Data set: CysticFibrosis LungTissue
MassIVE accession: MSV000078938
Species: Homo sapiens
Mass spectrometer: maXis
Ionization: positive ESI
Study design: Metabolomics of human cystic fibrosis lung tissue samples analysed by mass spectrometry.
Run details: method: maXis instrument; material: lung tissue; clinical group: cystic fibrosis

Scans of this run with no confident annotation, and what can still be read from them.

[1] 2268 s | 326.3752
142.996 32
146.181 29
158.934 22
184.208 77 C12H26N+
186.222 299 C12H28N+
187.226 64
189.017 29
223.146 29
243.910 30
255.871 51
260.927 39
261.081 28
263.920 25
264.885 30
280.896 22
285.273 20
291.915 28
292.906 31
316.890 29
326.379 999 C22H48N+ (precursor)
[M]+ of C22H48N; a weak lead is Didecyl-dimethylammonium, CCCCCCCCCC[N+](C)(C)CCCCCCCCCC or something close to it.
Candidates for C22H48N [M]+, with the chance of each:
  Didecyl-dimethylammonium, CCCCCCCCCC[N+](C)(C)CCCCCCCCCC 33%
  something else 67%

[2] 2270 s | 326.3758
124.982 8
179.936 9
184.204 36
186.223 260 C12H28N+
187.226 41
188.230 6
212.924 8
214.885 5
234.901 5
243.904 8
245.833 8
245.897 6
245.939 8
255.875 7
260.913 8
261.891 8
263.901 8
267.139 8
274.876 6
278.913 17
280.911 8
282.898 10
284.933 10
291.895 9
296.904 8
300.900 6
323.894 8
326.380 999 C22H48N+ (precursor)
[M]+ of C22H48N; a weak lead is Didecyl-dimethylammonium, CCCCCCCCCC[N+](C)(C)CCCCCCCCCC or something close to it.
Candidates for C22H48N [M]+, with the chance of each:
  Didecyl-dimethylammonium, CCCCCCCCCC[N+](C)(C)CCCCCCCCCC 56%
  something else 44%

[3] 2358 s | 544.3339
104.102 43
109.104 50
124.996 46
146.981 57
184.073 999 C5H15NO4P+
185.072 50
188.984 53
291.924 56
324.348 50
329.890 38
352.867 50
372.271 78
398.848 53
419.827 31
428.864 74
446.870 43
454.823 46
480.485 48
483.249 125
489.496 56
498.501 195
498.989 92
507.482 95
507.998 35
520.304 54
520.821 47
541.842 35
542.324 259
544.341 272 C28H51NO7P+ (precursor)
Ion formula probably C28H51NO7P+. This scan alone may not settle the call.

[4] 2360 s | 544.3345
98.978 62
100.888 62
124.998 239 C2H6O4P+
129.849 64
146.990 46
184.073 999 C5H15NO4P+
185.077 102
288.178 64
337.259 48
359.874 69
409.858 64
419.842 69
424.463 79
426.333 72
428.852 66
445.791 67
489.152 66
498.501 87
499.505 64
503.260 57
507.500 156
508.001 44
520.412 62
525.600 62
526.315 44
542.328 66
544.334 624
Ion formula probably C28H51NO7P+.

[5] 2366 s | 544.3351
98.984 46 H4O4P+
125.000 142 C2H6O4P+
184.073 999 C5H15NO4P+
185.076 131
218.963 56
235.977 53
330.877 48
344.853 54
352.858 43
378.275 55 C19H41NO4P+
392.855 53
410.831 38
418.879 55
419.852 56
428.867 57
442.498 74
454.002 53
454.846 66
456.862 40
467.801 53
480.478 53
486.260 64 C24H41NO7P+
490.002 61
498.493 104
506.779 52
507.506 35
507.992 103
517.189 52
518.243 53
519.019 39
541.336 49
A weak lead: LPC 20:4, C28H50NO7P, [M+H]+.

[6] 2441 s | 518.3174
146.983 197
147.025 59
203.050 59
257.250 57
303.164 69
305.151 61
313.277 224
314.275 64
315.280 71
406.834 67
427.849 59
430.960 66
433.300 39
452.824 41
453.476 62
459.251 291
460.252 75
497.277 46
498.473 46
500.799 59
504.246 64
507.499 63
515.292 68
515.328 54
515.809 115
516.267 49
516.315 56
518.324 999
Ion formula probably C24H50NNaO7P+. This scan alone may not settle the call.

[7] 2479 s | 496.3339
104.107 234 C5H14NO+
124.944 76
125.003 54
166.066 75 C12H8N+
167.979 85
184.074 999
185.077 98
216.978 54
313.276 56 C19H37O3+
330.825 75
336.322 98
353.195 96
359.866 90
389.858 89
393.828 63
398.748 83
398.883 81
410.683 79
426.830 74
437.200 209
438.209 150
451.434 75
470.151 76
478.336 68
496.335 446 C24H51NO7P+ (precursor)
The ion is C24H51NO7P+. This scan alone may not settle the call.

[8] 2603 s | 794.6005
125.136 54
184.074 999
185.077 113
186.082 49
256.253 47
663.812 50
663.870 59
664.360 58
666.492 38
725.589 46 C43H82O6P+
740.659 65
760.445 84
760.925 68
790.527 39
791.453 100
792.467 53
792.518 58
792.559 79
792.612 51
794.609 226 C46H85NO7P+ (precursor)
C46H85NO7P+; most likely C46H84NO7P as [M+H]+. No structure assigned.
